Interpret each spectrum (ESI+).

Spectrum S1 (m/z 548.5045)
{55.054, 1}
{57.070, 12} C4H9+
{69.034, 2}
{71.086, 7} C5H11+
{83.049, 2}
{85.028, 1}
{85.101, 4} C6H13+
{107.049, 100} C7H7O+
{107.085, 1}
{108.053, 3}
{111.044, 1}
{119.086, 22} C9H11+
{120.089, 1}
{121.065, 4} C8H9O+
{133.065, 2}
{135.080, 2}
{149.060, 35} C9H9O2+
{150.063, 1}
{163.112, 12} C11H15O+
{205.123, 2}
{219.174, 4}
{264.269, 2}
Identity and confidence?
[M+NH4]+ of C35H62O3; probably Irganox 1076, CCCCCCCCCCCCCCCCCCOC(=O)CCc1cc(C(C)(C)C)c(O)c(C(C)(C)C)c1 or a near isomer. Class: Fatty Acyls. RT 1.9 min.
Candidates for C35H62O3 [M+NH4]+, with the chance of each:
  Irganox 1076, CCCCCCCCCCCCCCCCCCOC(=O)CCc1cc(C(C)(C)C)c(O)c(C(C)(C)C)c1 0.79
  other 0.21

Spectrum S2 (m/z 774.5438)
{55.055, 24} C4H7+
{57.034, 15} C3H5O+
{67.054, 100} C5H7+
{69.070, 26} C5H9+
{79.054, 91} C6H7+
{81.070, 77} C6H9+
{83.086, 14} C6H11+
{91.054, 94} C7H7+
{93.070, 84} C7H9+
{95.085, 60} C7H11+
{97.065, 12} C6H9O+
{105.070, 54} C8H9+
{107.085, 37} C8H11+
{109.101, 18} C8H13+
{117.070, 27} C9H9+
{119.086, 42} C9H11+
{121.101, 19} C9H13+
{129.070, 15} C10H9+
{131.085, 35} C10H11+
{133.101, 21} C10H13+
{145.101, 21} C11H13+
{292.300, 39} C20H38N+
What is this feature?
Ion formula probably C45H77NO7P+. Class: Glycerophospholipids. RT 3.0 min.

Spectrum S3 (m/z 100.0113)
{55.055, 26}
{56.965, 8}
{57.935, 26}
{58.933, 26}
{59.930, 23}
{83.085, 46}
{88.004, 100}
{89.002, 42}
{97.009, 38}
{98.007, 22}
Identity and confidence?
Not annotated. RT 28.3 min.

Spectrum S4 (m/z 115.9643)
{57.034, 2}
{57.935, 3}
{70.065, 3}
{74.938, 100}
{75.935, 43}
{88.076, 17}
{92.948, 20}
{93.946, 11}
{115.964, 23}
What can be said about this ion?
Reads as inorganic or metal-containing ion. RT 27.9 min.

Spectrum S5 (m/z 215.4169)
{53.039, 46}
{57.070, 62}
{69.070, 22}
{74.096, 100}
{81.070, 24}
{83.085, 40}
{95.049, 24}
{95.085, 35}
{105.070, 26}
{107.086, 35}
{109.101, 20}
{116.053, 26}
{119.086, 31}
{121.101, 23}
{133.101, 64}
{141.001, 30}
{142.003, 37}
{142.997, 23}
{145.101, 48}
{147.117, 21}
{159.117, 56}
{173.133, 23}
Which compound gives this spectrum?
Not annotated. RT 2.1 min.

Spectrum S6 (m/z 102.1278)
{56.965, 3}
{58.065, 10} C3H8N+ (loss of C3H8)
{59.061, 14}
{60.045, 1}
{72.081, 1} C4H10N+ (loss of C2H6)
{74.060, 7}
{74.096, 21} C4H12N+ (loss of C2H4)
{79.018, 1}
{84.089, 1}
{102.128, 100} precursor
Best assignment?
Tentatively Triethylamine, CCN(CC)CC (C6H15N, [M+H]+). Class: Organonitrogen compounds. RT 6.7 min.
Candidates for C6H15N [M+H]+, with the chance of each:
  Triethylamine, CCN(CC)CC 0.56
  N,N-dimethylbutylamine, CCCCN(C)C 0.04
  hexylamine, CCCCCCN 0.03
  other 0.37

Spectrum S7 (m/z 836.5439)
{60.081, 8} C3H10N+
{67.054, 33} C5H7+
{69.070, 12} C5H9+
{71.086, 27} C5H11+
{79.054, 30} C6H7+
{81.070, 28} C6H9+
{83.085, 9} C6H11+
{85.101, 17} C6H13+
{86.096, 31} C5H12N+
{91.054, 39} C7H7+
{93.070, 25} C7H9+
{95.086, 28} C7H11+
{105.070, 20} C8H9+
{107.085, 9} C8H11+
{109.101, 12} C8H13+
{117.070, 15} C9H9+
{119.086, 14} C9H11+
{125.000, 17} C2H6O4P+
{131.086, 18} C10H11+
{145.101, 9} C11H13+
{184.073, 100} C5H15NO4P+
{185.077, 13}
What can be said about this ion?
Ion formula probably C46H79NO10P+. RT 3.0 min.

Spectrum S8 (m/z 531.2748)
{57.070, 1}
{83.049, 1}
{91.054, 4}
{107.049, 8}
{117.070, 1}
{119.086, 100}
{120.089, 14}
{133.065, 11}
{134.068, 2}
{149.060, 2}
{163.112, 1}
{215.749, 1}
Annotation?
Fragments with one fitting formula: 119.086 C9H11+, 107.049 C7H7O+. Formula candidates: C25H43N2O8S+ 0.13. RT 2.0 min.

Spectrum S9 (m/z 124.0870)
{69.045, 6} C3H5N2+ (loss of C3H5N)
{83.060, 5} C4H7N2+ (loss of C2H3N)
{124.087, 100} precursor
What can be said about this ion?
Ion formula probably C6H10N3+. Another ion of the same compound would help confirm this. RT 3.0 min.

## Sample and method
Organism: Mus musculus
Preparation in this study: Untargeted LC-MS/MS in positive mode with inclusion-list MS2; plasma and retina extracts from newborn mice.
Study design: Study of how hypoxia-inducible factor 1 mediated protection against oxygen-induced retinopathy in newborn mice involves serine and 1-carbon metabolism. Untargeted metabolite profiling compares mice given a hypoxia mimetic with controls, in plasma and retina.
Material: retina
Method: positive mode LC-MS/MS
Dataset: MetaboLights MTBLS856 - GNPS Serine and 1-carbon metabolism are required for HIF-mediated protection against retinopathy of prematurity.
Tags: GNPS Metabolomics MetaboLights
